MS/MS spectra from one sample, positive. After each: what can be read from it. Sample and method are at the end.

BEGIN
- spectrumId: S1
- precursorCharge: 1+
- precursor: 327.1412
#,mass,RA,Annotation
1,79.1018,52,
2,97.0646,66,C6H9O+
3,123.0416,655,
4,123.0802,70,
5,125.0206,160,C4H6NaO3+
6,137.0574,643,
7,139.0733,70,C6H12NaO2+
8,147.8387,67,
9,155.0679,60,C6H12NaO3+
10,165.0520,82,C7H10NaO3+
11,179.0683,110,
12,181.0845,123,C8H14NaO3+
13,195.0994,63,C9H16NaO3+
14,197.0784,1000,C8H14NaO4+
15,223.0942,72,C10H16NaO4+
16,251.9816,58,
17,253.1043,189,C11H18NaO5+ loss of C3H6O2
18,269.1352,79,C12H22NaO5+ loss of C2H2O2
19,327.1411,557,C14H24NaO7+ (precursor)
END
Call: C14H24NaO7+; most likely C14H24O7 as [M+Na]+. No structure assigned. RT 4.3 min.

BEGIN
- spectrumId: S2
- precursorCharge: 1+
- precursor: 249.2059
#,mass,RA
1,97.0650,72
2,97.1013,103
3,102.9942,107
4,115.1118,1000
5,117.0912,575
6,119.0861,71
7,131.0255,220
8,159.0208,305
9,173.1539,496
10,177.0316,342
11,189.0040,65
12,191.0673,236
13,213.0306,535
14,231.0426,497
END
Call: C13H29O4+; most likely C13H28O4 as [M+H]+. No structure assigned. RT 5.2 min.

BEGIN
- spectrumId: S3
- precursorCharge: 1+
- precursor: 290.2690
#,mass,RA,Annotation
1,88.0757,52,C4H10NO+
2,95.0856,25,C7H11+
3,97.0650,39,C6H9O+
4,99.0442,29,C5H7O2+
5,99.0803,25,C6H11O+
6,101.0598,27,C5H9O2+
7,109.0650,24,C7H9O+
8,109.1013,12,
9,111.0438,14,
10,113.0595,25,C6H9O2+
11,115.0755,16,C6H11O2+
12,118.0861,15,C5H12NO2+
13,121.1011,18,C9H13+
14,122.0811,57,C4H12NO3+
15,123.0803,23,
16,127.0750,31,C7H11O2+
17,137.0962,15,C9H13O+
18,139.1116,16,C9H15O+
19,167.1065,24,
20,169.0862,104,
21,227.1291,31,
22,228.2318,12,
23,242.2480,318,C15H32NO+ loss of CH4O2
24,249.1091,16,
25,249.1470,11,
26,272.2594,14,C16H34NO2+ loss of H2O
27,273.1331,17,
28,290.2692,1000,C16H36NO3+ (precursor)
END
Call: C16H36NO3+; most likely C16H35NO3 as [M+H]+. No structure assigned. RT 5.3 min.
Candidates for C16H32O3 [M+NH4]+, with the chance of each: 16-hydroxypalmitic acid, O=C(O)CCCCCCCCCCCCCCCO: 0.10; hydroxyhexadecanoate, CCCCCCCCCCCCCCC(O)C(=O)O: 0.04; not listed: 0.86

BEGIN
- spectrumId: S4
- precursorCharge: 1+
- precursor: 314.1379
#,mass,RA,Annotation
1,95.0857,31,
2,109.1012,62,C8H13+
3,121.1013,26,
4,123.1170,29,
5,137.0960,43,C9H13O+
6,139.1118,26,
7,149.1326,34,
8,151.1478,25,
9,175.1482,22,
10,233.2266,36,
11,243.2113,21,
12,261.2216,38,
13,268.0970,1000,C16H14NO3+ loss of C2H6O
14,279.2319,234,
15,286.1075,447,C16H16NO4+ loss of C2H4
16,297.2422,71,
END
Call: Likely Coumarin 314, CCOC(=O)c1cc2cc3c4c(c2oc1=O)CCCN4CCC3 (C18H19NO4, [M+H]+). Class: Coumarins and derivatives. RT 5.9 min.
Candidates for C18H19NO4 [M+H]+, with the chance of each: Coumarin 314, CCOC(=O)c1cc2cc3c4c(c2oc1=O)CCCN4CCC3: 0.79; not listed: 0.21

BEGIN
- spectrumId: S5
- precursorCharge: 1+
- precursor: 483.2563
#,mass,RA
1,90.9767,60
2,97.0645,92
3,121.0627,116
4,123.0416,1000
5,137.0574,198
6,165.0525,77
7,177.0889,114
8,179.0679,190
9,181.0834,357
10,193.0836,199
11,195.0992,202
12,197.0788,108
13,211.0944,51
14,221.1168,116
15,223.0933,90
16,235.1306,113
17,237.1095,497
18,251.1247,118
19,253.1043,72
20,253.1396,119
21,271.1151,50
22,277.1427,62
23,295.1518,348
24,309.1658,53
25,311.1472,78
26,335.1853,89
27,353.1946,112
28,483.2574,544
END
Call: By mass alone: 97.0645 C6H9O+. Candidate ion formulas, none certain: C23H40NaO9+ 0.24. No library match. RT 5.5 min.

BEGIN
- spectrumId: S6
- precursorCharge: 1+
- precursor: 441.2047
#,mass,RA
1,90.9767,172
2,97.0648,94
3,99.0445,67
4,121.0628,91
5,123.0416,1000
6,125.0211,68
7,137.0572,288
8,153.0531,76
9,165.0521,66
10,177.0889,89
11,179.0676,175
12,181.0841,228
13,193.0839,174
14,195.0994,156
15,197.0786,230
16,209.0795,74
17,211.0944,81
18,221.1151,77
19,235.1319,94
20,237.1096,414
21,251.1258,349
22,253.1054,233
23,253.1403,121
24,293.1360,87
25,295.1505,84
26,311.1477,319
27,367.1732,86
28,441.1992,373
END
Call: Reads as magnesium adduct ion (MgC17H34N2O8Na+). RT 5.4 min.

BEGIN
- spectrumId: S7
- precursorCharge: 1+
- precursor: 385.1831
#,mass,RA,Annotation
1,123.0417,931,
2,125.0205,83,C4H6NaO3+
3,137.0570,378,
4,153.0529,84,C6H10NaO3+
5,165.0512,60,
6,179.0685,102,
7,181.0839,275,C8H14NaO3+
8,183.0621,77,C7H12NaO4+
9,193.0831,116,C9H14NaO3+
10,195.0990,150,C9H16NaO3+
11,197.0781,296,C8H14NaO4+
12,211.0938,80,C9H16NaO4+
13,223.0934,128,C10H16NaO4+
14,237.1096,449,C11H18NaO4+
15,239.1228,69,
16,243.8392,69,
17,251.1260,69,C12H20NaO4+
18,253.1051,95,C11H18NaO5+
19,255.1205,213,C11H20NaO5+
20,287.2984,60,
21,295.1505,60,
22,311.1456,239,C14H24NaO6+ loss of C3H6O2
23,367.1737,150,C17H28NaO7+ loss of H2O
24,385.1825,1000,C17H30NaO8+ (precursor)
END
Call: Tentative composition C17H30NaO8+. RT 4.5 min.

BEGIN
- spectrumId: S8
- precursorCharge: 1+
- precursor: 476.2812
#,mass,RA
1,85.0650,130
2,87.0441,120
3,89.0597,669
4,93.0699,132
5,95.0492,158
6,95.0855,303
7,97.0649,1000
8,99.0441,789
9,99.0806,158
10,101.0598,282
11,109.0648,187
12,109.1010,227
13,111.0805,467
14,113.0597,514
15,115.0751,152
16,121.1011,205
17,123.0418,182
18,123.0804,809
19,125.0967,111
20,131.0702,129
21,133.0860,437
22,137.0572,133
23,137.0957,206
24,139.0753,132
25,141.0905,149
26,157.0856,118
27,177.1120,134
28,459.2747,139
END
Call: By mass alone: 157.0856 C8H13O3+, 137.0957 C9H13O+, 133.0860 C6H13O3+, 131.0702 C6H11O3+, 125.0967 C8H13O+, 121.1011 C9H13+, 115.0751 C6H11O2+, 113.0597 C6H9O2+, 111.0805 C7H11O+, 109.1010 C8H13+, 109.0648 C7H9O+, 101.0598 C5H9O2+, 99.0806 C6H11O+, 99.0441 C5H7O2+, 97.0649 C6H9O+, 95.0855 C7H11+, 95.0492 C6H7O+, 93.0699 C7H9+, 89.0597 C4H9O2+, 87.0441 C4H7O2+, 85.0650 C5H9O+. Commonly read as 133.0860 (polyethylene glycol unit), 89.0597 (polyethylene glycol unit), though other structures fit. Formula: undetermined. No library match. RT 5.9 min.

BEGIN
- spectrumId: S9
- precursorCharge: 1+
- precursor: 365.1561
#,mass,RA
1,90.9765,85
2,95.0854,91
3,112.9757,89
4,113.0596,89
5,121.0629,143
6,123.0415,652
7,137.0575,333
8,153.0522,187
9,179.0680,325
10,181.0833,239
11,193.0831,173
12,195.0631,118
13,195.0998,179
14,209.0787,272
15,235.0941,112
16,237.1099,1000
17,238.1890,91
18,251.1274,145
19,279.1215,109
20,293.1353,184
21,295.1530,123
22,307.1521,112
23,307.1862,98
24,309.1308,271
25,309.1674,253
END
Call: By mass alone: 113.0596 C6H9O2+, 95.0854 C7H11+. Formula: undetermined. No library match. RT 4.4 min.

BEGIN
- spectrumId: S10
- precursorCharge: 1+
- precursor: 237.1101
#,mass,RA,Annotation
1,90.9766,167,
2,92.0080,25,
3,119.0847,29,C9H11+
4,123.0415,190,
5,123.0801,68,
6,127.0078,27,
7,137.0957,64,C9H13O+
8,159.1170,37,
9,161.0961,30,C11H13O+ loss of H5NaO3
10,168.8153,27,
11,172.9771,38,
12,172.9904,44,
13,177.0891,31,C9H14NaO2+ loss of C2H4O2
14,177.1267,41,
15,179.0681,344,
16,179.1060,171,C11H15O2+ loss of H3NaO2
17,191.1080,34,
18,237.1100,1000,C11H18NaO4+ (precursor)
END
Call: C11H18NaO4+; most likely C11H18O4 as [M+Na]+. No structure assigned. RT 4.4 min.

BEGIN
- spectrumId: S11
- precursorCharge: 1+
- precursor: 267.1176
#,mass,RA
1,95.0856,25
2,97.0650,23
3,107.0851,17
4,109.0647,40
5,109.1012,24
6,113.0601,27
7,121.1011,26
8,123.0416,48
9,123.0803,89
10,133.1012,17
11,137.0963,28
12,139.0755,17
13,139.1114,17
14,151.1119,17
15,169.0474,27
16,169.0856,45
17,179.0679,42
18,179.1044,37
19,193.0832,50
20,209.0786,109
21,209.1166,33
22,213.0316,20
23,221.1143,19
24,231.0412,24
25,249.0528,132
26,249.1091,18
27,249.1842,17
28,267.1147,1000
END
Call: By mass alone: 151.1119 C10H15O+, 139.1114 C9H15O+, 139.0755 C8H11O2+, 137.0963 C9H13O+, 133.1012 C10H13+, 121.1011 C9H13+, 113.0601 C6H9O2+, 109.1012 C8H13+, 109.0647 C7H9O+, 107.0851 C8H11+, 97.0650 C6H9O+, 95.0856 C7H11+. Formula: undetermined. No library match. RT 5.5 min.

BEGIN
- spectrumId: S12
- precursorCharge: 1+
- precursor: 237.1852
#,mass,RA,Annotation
1,95.0857,159,C7H11+
2,97.0650,152,C6H9O+
3,101.0594,115,C5H9O2+
4,107.0857,248,C8H11+
5,109.0649,176,C7H9O+
6,109.1014,220,C8H13+
7,111.0805,132,C7H11O+
8,119.0859,156,C9H11+
9,121.1014,252,C9H13+
10,123.0416,418,
11,123.0803,275,
12,125.0962,182,C8H13O+
13,135.1171,158,C10H15+
14,137.0960,541,C9H13O+
15,151.1121,105,C10H15O+ loss of C5H10O
16,159.1169,272,C12H15+ loss of C3H10O2
17,161.1325,162,C12H17+ loss of C3H8O2
18,172.9896,230,
19,173.1326,99,C13H17+ loss of C2H8O2
20,177.0894,114,
21,177.1276,138,C12H17O+ loss of C3H8O
22,177.1636,146,C13H21+ loss of C2H4O2
23,179.0678,1000,
24,179.1067,932,C11H15O2+ loss of C4H10
25,196.0051,132,
26,219.1401,102,
27,219.1739,187,C15H23O+ loss of H2O
28,237.1852,293,C15H25O2+ (precursor)
END
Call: The ion is C15H25O2+. RT 5.6 min.

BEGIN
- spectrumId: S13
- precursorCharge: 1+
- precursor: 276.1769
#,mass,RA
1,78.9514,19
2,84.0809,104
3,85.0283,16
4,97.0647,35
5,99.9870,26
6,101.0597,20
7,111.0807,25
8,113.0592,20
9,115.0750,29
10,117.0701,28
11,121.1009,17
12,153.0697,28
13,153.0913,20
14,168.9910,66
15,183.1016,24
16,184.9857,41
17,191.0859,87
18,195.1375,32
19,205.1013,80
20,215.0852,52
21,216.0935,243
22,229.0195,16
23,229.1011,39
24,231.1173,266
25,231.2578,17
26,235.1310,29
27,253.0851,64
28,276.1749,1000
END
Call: By mass alone: 121.1009 C9H13+, 117.0701 C9H9+, 84.0809 C5H10N+. Commonly read as 84.0809 (lysine or pipecolate immonium), though other structures fit. Formula: undetermined. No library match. RT 4.7 min.

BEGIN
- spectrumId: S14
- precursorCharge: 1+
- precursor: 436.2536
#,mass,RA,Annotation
1,79.0545,71,C6H7+
2,81.0697,49,C6H9+
3,83.0494,57,C5H7O+
4,85.0287,44,C4H5O2+
5,85.0650,75,C5H9O+
6,89.0594,53,C4H9O2+
7,93.0701,107,C7H9+
8,95.0493,132,C6H7O+
9,95.0855,172,C7H11+
10,97.0649,724,C6H9O+
11,99.0442,1000,C5H7O2+
12,99.0805,53,C6H11O+
13,101.0598,290,C5H9O2+
14,107.0857,72,C8H11+
15,109.0651,112,C7H9O+
16,111.0806,235,C7H11O+
17,113.0598,536,C6H9O2+
18,115.0753,200,C6H11O2+
19,121.1011,85,C9H13+
20,123.0807,311,
21,131.0701,54,C6H11O3+
22,137.0964,77,C9H13O+
23,141.0912,94,C8H13O2+
24,153.0914,57,C9H13O2+
25,157.0862,126,C8H13O3+
26,299.3665,40,
27,365.7299,45,
28,436.2524,75,C20H38NO9+ (precursor)
END
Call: C20H38NO9+; most likely C20H34O9 as [M+NH4]+. No structure assigned. RT 5.5 min.

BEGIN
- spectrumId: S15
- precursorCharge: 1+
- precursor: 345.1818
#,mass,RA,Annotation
1,268.0970,1000,C16H14NO3+ loss of C3H11NO
2,286.1075,431,C16H16NO4+ loss of C3H9N
3,300.1231,111,C17H18NO4+ loss of C2H7N
END
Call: Tentative composition C19H25N2O4+. RT 5.4 min.
Candidates for C19H21NO4 [M+NH4]+, with the chance of each: CCCOC(=O)c1cccc(N2C(=O)C3C4CCC(C4)C3C2=O)c1: 0.12; CC(C)OC(=O)c1cccc(N2C(=O)C3C4CCC(C4)C3C2=O)c1: 0.08; CC(C)OC(=O)c1cc2cc3c4c(c2oc1=O)CCCN4CCC3: 0.04; not listed: 0.76

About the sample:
Instrument: Q Exactive
Run type: pooled QC
Data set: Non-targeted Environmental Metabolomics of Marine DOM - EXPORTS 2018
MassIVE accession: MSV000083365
